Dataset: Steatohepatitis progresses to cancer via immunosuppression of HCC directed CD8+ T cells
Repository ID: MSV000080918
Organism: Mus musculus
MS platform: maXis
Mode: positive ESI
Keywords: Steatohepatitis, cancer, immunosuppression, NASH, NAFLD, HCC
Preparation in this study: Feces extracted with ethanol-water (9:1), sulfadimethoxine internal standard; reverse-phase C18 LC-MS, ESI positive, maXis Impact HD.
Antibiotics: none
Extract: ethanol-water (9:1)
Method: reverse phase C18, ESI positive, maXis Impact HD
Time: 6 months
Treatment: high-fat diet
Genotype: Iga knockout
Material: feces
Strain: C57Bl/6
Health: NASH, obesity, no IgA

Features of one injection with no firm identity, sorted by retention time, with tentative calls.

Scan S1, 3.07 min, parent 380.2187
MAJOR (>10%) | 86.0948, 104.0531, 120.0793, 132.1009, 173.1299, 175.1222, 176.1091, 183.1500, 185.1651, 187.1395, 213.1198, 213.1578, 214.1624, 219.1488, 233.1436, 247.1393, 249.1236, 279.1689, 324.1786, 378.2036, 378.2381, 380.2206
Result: Ion formula probably C19H30N3O5+. This scan alone may not settle the call.

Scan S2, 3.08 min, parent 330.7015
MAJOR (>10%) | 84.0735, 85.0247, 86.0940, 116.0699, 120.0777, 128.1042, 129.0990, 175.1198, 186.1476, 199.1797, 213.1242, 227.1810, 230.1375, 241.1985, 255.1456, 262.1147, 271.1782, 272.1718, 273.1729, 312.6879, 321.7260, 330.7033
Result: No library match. Formula: undetermined. Mass differences fit H2O to 312.6879. Small ions: 116.0699 C5H10NO2+.

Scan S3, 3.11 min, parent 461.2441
MAJOR (>10%) | 86.0944, 120.0806 [C8H10N+], 157.0958 [C7H13N2O2+], 205.0999, 229.1554 [C14H19N3+•], 459.2813, 461.2424 [C20H37N4O6S+ (precursor)]
MINOR (<10%) | 129.1001, 132.1015, 169.1347, 183.1448, 201.1230 [C9H17N2O3+], 228.1403 [C12H22NOS+], 229.1184, 230.1592, 231.1672, 233.0941, 263.1438, 328.1938, 342.2051, 360.1949, 458.2704
Result: Ion C20H37N4O6S+, likely [M+H]+ of C20H36N4O6S; structure open. Class: Carboxylic acids and derivatives. This scan alone may not settle the call. Confidence 0.89.
Structure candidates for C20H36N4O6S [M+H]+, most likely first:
- CCC(C)C(NC(=O)C1CCCN1C(=O)C(CCSC)NC(=O)C(N)C(C)O)C(=O)O (in silico), p=10%
- CSCCC(NC(=O)C(N)C(C)O)C(=O)N1CCCC1C(=O)NC(CC(C)C)C(=O)O (in silico), p=5%
- something else, p=85%

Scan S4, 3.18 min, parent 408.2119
MAJOR (>10%) | 86.0936, 120.0793 [C8H10N+], 128.1046, 129.1017 [C6H13N2O+], 136.0730, 230.1391, 245.1885 [C17H25O+], 263.1388, 277.1181, 277.1569 [C18H19N3+•], 287.1955 [C14H27N2O4+], 288.1937 [C18H26NO2+], 293.1302, 389.2269, 406.2296
MINOR (<10%) | 102.0540 [C4H8NO2+], 132.1025, 162.0936, 174.1140, 249.1586 [C14H21N2O2+], 371.2211, 406.1815
Result: Ion formula probably C20H30N3O6+. This scan alone may not settle the call. Confidence 0.75.
Structure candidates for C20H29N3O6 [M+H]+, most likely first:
- Phe-Glu-Ile, CCC(C)C(NC(=O)C(CCC(=O)O)NC(=O)C(N)Cc1ccccc1)C(=O)O, p=9%
- Phe-Glu-Leu, CC(C)CC(NC(=O)C(CCC(=O)O)NC(=O)C(N)Cc1ccccc1)C(=O)O, p=6%
- Glu-Phe-Leu, CC(C)CC(NC(=O)C(Cc1ccccc1)NC(=O)C(N)CCC(=O)O)C(=O)O, p=3%
- something else, p=82%

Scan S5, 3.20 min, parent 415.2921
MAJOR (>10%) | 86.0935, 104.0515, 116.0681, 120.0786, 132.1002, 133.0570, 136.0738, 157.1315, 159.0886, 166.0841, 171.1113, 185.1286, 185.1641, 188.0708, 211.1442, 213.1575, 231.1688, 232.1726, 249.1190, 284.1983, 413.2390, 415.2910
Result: Ion formula C20H39N4O5+; adduct and structure open. This scan alone may not settle the call.

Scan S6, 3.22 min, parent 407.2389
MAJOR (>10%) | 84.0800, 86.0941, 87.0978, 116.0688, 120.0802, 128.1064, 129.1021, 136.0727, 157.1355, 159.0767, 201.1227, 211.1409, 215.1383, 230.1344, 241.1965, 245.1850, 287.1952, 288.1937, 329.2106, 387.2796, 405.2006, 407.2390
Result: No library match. Formula: undetermined. Mass differences fit C6H10O5 to 245.1850. Small ions: 128.1064 C7H14NO+, 120.0802 C8H10N+, 84.0800 C5H10N+.

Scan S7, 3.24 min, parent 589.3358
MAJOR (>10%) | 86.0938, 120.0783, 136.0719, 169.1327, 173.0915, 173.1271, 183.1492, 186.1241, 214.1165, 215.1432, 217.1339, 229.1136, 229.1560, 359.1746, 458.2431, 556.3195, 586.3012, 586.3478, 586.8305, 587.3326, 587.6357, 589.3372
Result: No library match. Formula: undetermined. Small ions: 173.1271 C8H17N2O2+, 173.0915 C7H13N2O3+, 169.1327 C9H17N2O+.

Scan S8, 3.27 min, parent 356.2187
MAJOR (>10%) | 86.0942, 104.0520, 116.0698 [C5H10NO2+], 117.0726, 134.0964 [C9H12N+], 159.0897, 199.1786 [C11H23N2O+], 216.1219 [C10H18NO4+], 227.1754, 229.1563 [C14H19N3+•], 241.1532 [C12H21N2O3+], 250.1530 [C13H20N3O2+], 354.2033, 354.6807, 356.2154 [C17H30N3O5+ (precursor)]
MINOR (<10%) | 185.1722, 201.1008, 227.0990, 234.1316 [C10H20NO5+], 241.1142, 243.1146, 354.1281
Result: Ion formula probably C17H30N3O5+. This scan alone may not settle the call. Confidence 0.80.

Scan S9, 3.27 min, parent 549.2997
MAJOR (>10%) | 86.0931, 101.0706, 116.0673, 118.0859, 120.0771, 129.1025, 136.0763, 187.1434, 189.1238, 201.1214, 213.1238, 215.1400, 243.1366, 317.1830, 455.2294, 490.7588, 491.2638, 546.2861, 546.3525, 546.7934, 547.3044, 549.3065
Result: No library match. Formula: undetermined. Small ions: 118.0859 C5H12NO2+, 101.0706 C4H9N2O+.

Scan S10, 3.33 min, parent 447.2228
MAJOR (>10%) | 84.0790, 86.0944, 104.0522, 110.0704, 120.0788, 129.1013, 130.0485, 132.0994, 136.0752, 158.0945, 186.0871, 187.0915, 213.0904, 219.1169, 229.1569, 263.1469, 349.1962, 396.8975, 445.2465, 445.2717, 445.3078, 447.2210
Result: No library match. Formula: undetermined. Small ions: 136.0752 C8H10NO+, 129.1013 C6H13N2O+, 110.0704 C5H8N3+.

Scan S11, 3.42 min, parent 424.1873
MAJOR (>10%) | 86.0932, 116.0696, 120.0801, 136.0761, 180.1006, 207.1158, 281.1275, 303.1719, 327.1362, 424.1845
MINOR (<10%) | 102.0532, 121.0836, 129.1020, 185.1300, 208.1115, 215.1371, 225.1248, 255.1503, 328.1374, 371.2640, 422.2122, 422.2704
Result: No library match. Formula: undetermined. Small ions: 129.1020 C6H13N2O+, 120.0801 C8H10N+, 116.0696 C5H10NO2+.

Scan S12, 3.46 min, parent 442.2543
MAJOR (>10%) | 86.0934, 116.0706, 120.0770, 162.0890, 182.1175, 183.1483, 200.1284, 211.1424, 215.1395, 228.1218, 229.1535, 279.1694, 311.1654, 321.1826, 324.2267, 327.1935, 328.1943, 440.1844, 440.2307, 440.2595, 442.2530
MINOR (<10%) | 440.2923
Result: Ion formula C21H36N3O7+; adduct and structure open.

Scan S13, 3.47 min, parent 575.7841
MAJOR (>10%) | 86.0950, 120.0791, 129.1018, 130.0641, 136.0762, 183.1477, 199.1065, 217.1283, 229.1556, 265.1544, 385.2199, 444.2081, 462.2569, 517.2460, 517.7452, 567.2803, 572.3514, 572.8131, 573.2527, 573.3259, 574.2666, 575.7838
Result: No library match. Formula: undetermined. Small ions: 130.0641 C9H8N+, 129.1018 C6H13N2O+.

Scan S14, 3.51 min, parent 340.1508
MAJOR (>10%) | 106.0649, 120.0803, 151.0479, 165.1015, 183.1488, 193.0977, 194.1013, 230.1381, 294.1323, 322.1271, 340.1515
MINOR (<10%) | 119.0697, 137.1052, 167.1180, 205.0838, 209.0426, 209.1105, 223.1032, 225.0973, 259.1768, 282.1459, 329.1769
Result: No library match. Formula: undetermined. Small ions: 165.1015 C9H13N2O+, 120.0803 C8H10N+, 119.0697 C5H11O3+, 106.0649 C7H8N+.

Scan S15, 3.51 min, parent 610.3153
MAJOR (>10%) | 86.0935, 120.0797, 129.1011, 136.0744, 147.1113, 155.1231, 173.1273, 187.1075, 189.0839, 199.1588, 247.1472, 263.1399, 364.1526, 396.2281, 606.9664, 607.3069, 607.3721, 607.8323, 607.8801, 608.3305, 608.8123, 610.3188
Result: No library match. Formula: undetermined. Small ions: 173.1273 C8H17N2O2+, 129.1011 C6H13N2O+, 120.0797 C8H10N+.

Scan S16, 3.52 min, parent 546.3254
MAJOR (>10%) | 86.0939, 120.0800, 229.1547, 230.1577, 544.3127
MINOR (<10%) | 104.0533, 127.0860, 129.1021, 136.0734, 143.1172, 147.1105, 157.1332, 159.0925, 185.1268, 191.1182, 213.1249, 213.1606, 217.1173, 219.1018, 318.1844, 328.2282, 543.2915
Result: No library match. Formula: undetermined. Small ions: 127.0860 C6H11N2O+, 120.0800 C8H10N+.

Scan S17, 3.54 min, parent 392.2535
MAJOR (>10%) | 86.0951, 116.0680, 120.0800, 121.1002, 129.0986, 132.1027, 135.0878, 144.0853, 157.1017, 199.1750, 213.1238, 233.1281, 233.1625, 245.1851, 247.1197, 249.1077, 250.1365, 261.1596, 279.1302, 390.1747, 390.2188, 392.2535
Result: Ion formula C21H34N3O4+; adduct and structure open. This scan alone may not settle the call.

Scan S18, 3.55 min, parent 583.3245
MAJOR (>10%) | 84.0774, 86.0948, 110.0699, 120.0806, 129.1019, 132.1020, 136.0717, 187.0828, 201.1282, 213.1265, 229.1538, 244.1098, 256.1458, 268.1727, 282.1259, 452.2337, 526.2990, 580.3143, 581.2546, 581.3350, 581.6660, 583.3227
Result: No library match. Formula: undetermined. Small ions: 129.1019 C6H13N2O+, 120.0806 C8H10N+.

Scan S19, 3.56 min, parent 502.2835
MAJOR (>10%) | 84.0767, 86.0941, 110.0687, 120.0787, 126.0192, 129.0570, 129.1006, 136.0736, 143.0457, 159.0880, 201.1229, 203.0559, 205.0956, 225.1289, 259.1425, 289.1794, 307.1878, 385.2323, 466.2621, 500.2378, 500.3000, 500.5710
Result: Ion formula probably C25H44NO7S+. This scan alone may not settle the call.

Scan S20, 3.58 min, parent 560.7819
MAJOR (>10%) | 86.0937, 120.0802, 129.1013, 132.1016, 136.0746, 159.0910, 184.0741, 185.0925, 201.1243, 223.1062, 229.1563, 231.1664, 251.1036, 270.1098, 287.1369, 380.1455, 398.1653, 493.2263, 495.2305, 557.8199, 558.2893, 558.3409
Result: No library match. Formula: undetermined. Small ions: 159.0910 C10H11N2+, 136.0746 C8H10NO+, 132.1016 C6H14NO2+, 129.1013 C6H13N2O+, 120.0802 C8H10N+.

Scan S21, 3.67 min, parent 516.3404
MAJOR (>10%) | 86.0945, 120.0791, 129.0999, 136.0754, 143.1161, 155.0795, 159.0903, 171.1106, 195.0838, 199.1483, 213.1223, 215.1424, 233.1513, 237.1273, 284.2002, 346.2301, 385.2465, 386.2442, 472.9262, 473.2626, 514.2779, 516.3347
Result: Ion formula probably C24H46N5O7+. This scan alone may not settle the call.

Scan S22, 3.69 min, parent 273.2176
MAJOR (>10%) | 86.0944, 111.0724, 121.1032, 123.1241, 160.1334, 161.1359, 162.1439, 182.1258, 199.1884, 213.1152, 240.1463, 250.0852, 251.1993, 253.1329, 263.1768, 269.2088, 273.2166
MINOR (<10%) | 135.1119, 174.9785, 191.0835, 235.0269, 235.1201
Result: Ion formula probably C14H29N2O3+. This scan alone may not settle the call. Much of the strong signal is not assigned to this ion.
